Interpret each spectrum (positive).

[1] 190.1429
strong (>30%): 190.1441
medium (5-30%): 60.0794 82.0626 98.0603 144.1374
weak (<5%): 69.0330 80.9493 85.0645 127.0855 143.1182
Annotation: C9H20NO3+; most likely C9H19NO3 as [M+H]+. No structure assigned. Retention time: 1.5 min.

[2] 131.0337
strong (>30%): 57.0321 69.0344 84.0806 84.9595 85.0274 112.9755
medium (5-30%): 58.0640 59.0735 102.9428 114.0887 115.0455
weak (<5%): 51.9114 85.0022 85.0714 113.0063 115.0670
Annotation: Precursor loses CH2O2 to 85.0274. No formula scored well. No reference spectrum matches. Retention time: 1.5 min.

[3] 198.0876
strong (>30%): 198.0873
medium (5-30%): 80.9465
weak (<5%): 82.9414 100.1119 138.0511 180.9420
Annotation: Composition C6H17NO4P+; not identified further. A better scan would help confirm this. Retention time: 1.5 min.

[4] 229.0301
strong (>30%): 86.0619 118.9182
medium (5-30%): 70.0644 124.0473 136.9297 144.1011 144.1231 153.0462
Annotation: No formula scored well. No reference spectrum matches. Retention time: 1.5 min.

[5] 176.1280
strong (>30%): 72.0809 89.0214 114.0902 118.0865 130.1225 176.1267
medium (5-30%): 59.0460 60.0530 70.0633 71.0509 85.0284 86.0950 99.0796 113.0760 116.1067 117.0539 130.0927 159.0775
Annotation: [M+H]+ of C8H17NO3; best candidate, uncertain: 2-(1-hydroxypropan-2-ylamino)-3-methylbutanoic acid, CC(CO)NC(C(=O)O)C(C)C. Likely class: Carboxylic acids and derivatives. Estimated probability 0.55. Retention time: 1.6 min.
Structure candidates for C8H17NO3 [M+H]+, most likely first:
- 2-(1-hydroxypropan-2-ylamino)-3-methylbutanoic acid, CC(CO)NC(C(=O)O)C(C)C (0.55)
- 2-(1-hydroxypropan-2-ylamino)pentanoic acid, CCCC(NC(C)CO)C(=O)O (0.34)
- something else (0.11)
Annotated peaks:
- 176.1267 = precursor
- 130.1225 = C7H16NO+
- 118.0865 = C5H12NO2+
- 117.0539 = C5H9O3+
- 116.1067 = C6H14NO+
- 114.0902 = C6H12NO+
- 99.0796 = C6H11O+
- 86.0950 = C5H12N+
- 85.0284 = C4H5O2+
- 72.0809 = C4H10N+

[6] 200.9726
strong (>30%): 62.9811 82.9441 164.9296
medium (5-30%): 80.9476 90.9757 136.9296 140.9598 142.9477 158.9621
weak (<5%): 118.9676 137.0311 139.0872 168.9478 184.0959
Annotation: Reads as inorganic or metal-containing ion. Estimated probability 0.80. Retention time: 1.6 min.

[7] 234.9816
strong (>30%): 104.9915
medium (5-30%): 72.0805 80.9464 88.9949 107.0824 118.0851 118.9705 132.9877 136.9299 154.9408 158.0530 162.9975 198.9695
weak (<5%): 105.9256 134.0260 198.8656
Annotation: No formula scored well. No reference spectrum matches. Retention time: 1.6 min.

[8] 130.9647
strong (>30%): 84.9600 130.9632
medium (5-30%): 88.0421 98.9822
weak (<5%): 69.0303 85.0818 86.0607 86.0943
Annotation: Reads as inorganic or metal-containing ion. A better scan would help confirm this. Estimated probability 0.72. Retention time: 1.7 min.

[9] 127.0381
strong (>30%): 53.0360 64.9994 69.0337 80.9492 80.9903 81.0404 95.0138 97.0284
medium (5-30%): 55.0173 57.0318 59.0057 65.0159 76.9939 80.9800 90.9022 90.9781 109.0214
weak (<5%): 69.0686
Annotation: Ion formula probably C6H7O3+. Some main peaks are unassigned, so the spectrum may be mixed. Retention time: 1.8 min.

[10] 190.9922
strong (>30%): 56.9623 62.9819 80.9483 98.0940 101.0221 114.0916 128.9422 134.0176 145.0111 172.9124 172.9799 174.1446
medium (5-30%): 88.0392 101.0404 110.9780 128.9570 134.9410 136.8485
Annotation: No formula scored well. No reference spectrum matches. Retention time: 1.8 min.

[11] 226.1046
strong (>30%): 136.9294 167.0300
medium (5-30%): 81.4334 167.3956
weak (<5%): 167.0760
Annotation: [M+Na]+ of C9H17NO4, probably Acetylcarnitine, CC(=O)OC(CC(=O)O)C[N+](C)(C)C. Likely class: Carboxylic acids and derivatives. Another ion of the same compound would help confirm this. Estimated probability 0.75. Retention time: 1.8 min.
Annotated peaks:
- 167.0300 = C6H8NaO4+

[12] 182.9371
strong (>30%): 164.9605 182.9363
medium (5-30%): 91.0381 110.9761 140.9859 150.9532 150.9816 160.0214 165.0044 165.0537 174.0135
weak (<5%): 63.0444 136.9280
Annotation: Ion formula probably C5H2ClNaO2P+. A better scan would help confirm this. Some main peaks are unassigned, so the spectrum may be mixed. Retention time: 1.9 min.

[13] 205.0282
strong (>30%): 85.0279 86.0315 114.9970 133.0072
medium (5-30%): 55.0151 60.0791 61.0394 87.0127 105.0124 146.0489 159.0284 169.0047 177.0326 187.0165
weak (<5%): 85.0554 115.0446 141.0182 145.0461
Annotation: Precursor loses CO to 177.0326. No formula scored well. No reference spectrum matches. Retention time: 1.9 min.

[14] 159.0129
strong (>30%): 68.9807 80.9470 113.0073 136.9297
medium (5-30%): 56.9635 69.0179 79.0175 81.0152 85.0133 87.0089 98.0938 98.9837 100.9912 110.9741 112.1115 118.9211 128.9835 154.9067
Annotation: Precursor loses CH2O2 to 113.0073. No formula scored well. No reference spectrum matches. Retention time: 2.0 min.

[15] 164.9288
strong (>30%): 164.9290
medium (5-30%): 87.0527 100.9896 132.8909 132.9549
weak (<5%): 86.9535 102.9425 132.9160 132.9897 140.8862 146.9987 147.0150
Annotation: Reads as inorganic or metal-containing ion. A better scan would help confirm this. Estimated probability 0.71. Retention time: 2.2 min.

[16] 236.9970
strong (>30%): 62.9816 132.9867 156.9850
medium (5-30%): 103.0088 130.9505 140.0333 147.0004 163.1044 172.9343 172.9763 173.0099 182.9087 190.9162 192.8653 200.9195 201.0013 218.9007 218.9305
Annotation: Reads as inorganic or metal-containing ion. A better scan would help confirm this. Estimated probability 0.78. Retention time: 2.2 min.

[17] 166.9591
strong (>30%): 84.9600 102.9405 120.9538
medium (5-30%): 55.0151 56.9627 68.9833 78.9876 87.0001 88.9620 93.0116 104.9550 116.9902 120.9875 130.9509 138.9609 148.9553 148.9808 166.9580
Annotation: Reads as inorganic or metal-containing ion. Estimated probability 0.80. Retention time: 2.3 min.

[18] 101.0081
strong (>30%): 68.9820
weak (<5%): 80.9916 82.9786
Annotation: Reads as inorganic or metal-containing ion. A better scan would help confirm this. Estimated probability 0.78. Retention time: 2.4 min.

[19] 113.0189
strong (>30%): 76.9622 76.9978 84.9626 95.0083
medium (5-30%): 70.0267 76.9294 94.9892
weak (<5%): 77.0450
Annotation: Precursor loses H2O to 95.0083, 2 H2O to 76.9978. No formula scored well. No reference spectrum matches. Retention time: 2.5 min.

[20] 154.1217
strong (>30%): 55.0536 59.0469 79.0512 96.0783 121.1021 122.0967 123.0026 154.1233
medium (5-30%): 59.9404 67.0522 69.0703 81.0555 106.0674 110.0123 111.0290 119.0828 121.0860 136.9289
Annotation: Composition C9H16NO+; not identified further. Some main peaks are unassigned, so the spectrum may be mixed. Retention time: 2.5 min.

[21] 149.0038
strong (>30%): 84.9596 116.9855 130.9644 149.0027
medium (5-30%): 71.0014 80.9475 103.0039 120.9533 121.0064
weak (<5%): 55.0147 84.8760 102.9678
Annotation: Reads as inorganic or metal-containing ion. Estimated probability 0.80. Retention time: 2.6 min.

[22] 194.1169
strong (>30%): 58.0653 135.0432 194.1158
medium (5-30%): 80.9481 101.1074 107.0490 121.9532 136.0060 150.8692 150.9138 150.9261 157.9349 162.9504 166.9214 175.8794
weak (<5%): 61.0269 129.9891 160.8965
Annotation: C11H16NO2+; most likely C11H15NO2 as [M+H]+. No structure assigned. A better scan would help confirm this. Estimated probability 0.83. Retention time: 2.6 min.
Structure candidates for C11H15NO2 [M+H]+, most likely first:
- Butyl 4-aminobenzoate, CCCCOC(=O)c1ccc(N)cc1 (0.16)
- 1,3-Benzodioxolylbutanamine, CCC(N)Cc1ccc2c(c1)OCO2 (0.04)
- something else (0.80)
Annotated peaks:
- 194.1158 = precursor
- 135.0432 = C8H7O2+
- 107.0490 = C7H7O+
- 58.0653 = C3H8N+

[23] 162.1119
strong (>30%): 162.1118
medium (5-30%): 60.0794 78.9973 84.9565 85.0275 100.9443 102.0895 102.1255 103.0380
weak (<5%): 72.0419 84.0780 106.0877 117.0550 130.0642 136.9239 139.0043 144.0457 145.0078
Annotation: Composition C7H16NO3+; not identified further. Retention time: 2.7 min.

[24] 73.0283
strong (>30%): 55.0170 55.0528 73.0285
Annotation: Ion formula probably C3H5O2+. Possibly formed in the source. Retention time: 2.8 min.

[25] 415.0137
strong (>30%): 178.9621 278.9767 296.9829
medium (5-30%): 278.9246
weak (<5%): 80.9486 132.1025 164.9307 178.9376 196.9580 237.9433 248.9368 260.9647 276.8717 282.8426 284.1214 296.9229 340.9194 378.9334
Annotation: Reads as inorganic or metal-containing ion. Estimated probability 0.80. Retention time: 2.8 min.

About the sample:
Sample origin: Mus musculus
Instrument: 6545 Q-TOF LC/MS
Study design: Bronchoalveolar lavage fluid from mice with or without induced acute respiratory distress syndrome (ARDS) was profiled by untargeted metabolomics. ARDS mice were treated with engineered extracellular vesicles carrying IL10 or IL4, compared with LPS-only and sham groups and healthy controls.
Run details: extract: chloroform-methanol-water (1:3:1); latitude and longitude as deposited: 40.00 N, 83.02 W; material: bronchoalveolar lavage fluid; health: ARDS model; treatment: sham (no EV treatment)
Title: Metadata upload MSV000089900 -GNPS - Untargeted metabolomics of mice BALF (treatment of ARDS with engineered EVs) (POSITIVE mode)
